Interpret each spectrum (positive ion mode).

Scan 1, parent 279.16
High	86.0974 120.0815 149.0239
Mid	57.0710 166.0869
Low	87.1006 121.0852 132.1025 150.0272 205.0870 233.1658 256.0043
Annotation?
Fragments with one fitting formula: 120.0815 C8H10N+, 86.0974 C5H12N+. RT 3.1 min.

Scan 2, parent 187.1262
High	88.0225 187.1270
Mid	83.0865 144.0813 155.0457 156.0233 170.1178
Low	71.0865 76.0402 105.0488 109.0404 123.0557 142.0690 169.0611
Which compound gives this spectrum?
Fragments with one fitting formula: 83.0865 C6H11+. RT 3.1 min.

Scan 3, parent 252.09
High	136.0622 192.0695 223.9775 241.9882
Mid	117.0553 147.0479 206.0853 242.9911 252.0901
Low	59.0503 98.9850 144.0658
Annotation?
Fragments with one fitting formula: 136.0622 C5H6N5+, 117.0553 C5H9O3+. RT 3.1 min.

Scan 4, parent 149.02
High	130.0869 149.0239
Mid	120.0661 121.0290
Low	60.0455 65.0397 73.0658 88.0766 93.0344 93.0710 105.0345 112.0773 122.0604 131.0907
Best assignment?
No confident match or formula. RT 3.1 min.

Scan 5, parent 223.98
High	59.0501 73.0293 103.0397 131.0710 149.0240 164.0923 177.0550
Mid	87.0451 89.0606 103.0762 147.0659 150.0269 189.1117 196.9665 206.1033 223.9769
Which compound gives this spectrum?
Unassigned. RT 3.2 min.

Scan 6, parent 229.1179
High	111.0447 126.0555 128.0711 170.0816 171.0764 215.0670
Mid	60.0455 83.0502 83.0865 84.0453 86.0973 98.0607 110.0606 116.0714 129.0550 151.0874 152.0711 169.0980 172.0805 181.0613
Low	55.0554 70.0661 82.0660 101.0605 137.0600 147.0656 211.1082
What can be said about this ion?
Fragments with one fitting formula: 171.0764 C7H11N2O3+, 169.0980 C8H13N2O2+, 151.0874 C8H11N2O+, 128.0711 C6H10NO2+, 126.0555 C6H8NO2+, 116.0714 C5H10NO2+, 111.0447 C6H7O2+, 110.0606 C6H8NO+, 98.0607 C5H8NO+, 86.0973 C5H12N+, 84.0453 C4H6NO+, 83.0865 C6H11+, 83.0502 C5H7O+. RT 3.2 min.

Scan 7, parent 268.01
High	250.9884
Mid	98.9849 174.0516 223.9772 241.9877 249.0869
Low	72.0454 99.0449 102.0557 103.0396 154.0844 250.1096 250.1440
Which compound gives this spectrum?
Reads as inorganic or metal-containing ion. RT 3.2 min.

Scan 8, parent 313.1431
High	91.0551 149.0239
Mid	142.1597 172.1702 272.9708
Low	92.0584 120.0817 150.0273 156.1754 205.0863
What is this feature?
Fragments with one fitting formula: 142.1597 C9H20N+, 91.0551 C7H7+. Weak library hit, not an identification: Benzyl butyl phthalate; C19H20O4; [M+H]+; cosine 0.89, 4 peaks. RT 3.2 min.

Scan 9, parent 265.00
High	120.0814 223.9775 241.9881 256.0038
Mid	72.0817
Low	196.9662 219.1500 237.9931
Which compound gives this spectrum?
Not annotated. RT 3.2 min.

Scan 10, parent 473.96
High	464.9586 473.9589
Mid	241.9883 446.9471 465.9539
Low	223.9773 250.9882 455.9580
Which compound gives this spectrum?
Reads as inorganic or metal-containing ion. RT 3.3 min.

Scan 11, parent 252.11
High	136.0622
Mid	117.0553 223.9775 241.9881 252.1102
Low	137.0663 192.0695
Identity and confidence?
Fragments with one fitting formula: 117.0553 C5H9O3+. RT 3.3 min.

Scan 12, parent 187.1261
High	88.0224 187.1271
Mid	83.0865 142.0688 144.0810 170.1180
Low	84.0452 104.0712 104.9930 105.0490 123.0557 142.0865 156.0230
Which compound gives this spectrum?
Fragments with one fitting formula: 83.0865 C6H11+. RT 3.3 min.

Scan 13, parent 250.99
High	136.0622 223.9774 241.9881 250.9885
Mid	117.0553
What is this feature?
Reads as inorganic or metal-containing ion. RT 3.3 min.

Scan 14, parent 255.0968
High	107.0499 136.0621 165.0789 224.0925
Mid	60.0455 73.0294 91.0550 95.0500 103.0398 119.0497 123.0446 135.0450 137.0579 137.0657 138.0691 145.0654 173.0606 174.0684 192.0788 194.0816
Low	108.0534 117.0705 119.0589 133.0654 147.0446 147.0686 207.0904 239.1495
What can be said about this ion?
Fragments with one fitting formula: 123.0446 C7H7O2+, 107.0499 C7H7O+, 103.0398 C4H7O3+, 95.0500 C6H7O+, 91.0550 C7H7+, 73.0294 C3H5O2+. RT 3.3 min.

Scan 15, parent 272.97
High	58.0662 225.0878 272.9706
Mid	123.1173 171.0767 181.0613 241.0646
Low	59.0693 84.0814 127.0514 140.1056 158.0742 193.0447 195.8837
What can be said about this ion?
Unknown. RT 3.4 min.

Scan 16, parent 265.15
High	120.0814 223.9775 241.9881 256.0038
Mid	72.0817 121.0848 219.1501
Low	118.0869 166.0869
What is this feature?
Fragments with one fitting formula: 120.0814 C8H10N+, 72.0817 C4H10N+. RT 3.4 min.

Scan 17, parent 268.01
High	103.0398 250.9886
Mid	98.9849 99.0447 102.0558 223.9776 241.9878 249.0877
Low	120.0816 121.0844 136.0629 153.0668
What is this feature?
Reads as inorganic or metal-containing ion. A better scan would help confirm this. RT 3.4 min.

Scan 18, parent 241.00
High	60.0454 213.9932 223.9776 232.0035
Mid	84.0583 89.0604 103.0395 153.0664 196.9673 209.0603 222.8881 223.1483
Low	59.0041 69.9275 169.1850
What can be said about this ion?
Fragments with one fitting formula: 103.0395 C4H7O3+, 89.0604 C4H9O2+. RT 3.4 min.

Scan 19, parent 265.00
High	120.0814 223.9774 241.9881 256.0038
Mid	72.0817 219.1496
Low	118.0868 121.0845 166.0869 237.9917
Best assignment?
Unassigned. RT 3.4 min.

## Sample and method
Species: Avena barbata
Mass spectrometer: Q Exactive
Preparation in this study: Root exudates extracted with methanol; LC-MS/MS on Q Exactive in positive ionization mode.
Sample metadata: material: root exudate; extract: methanol; method: positive mode, MS/MS, Q Exactive; setting: hydroponic culture; time: 6 weeks
Study: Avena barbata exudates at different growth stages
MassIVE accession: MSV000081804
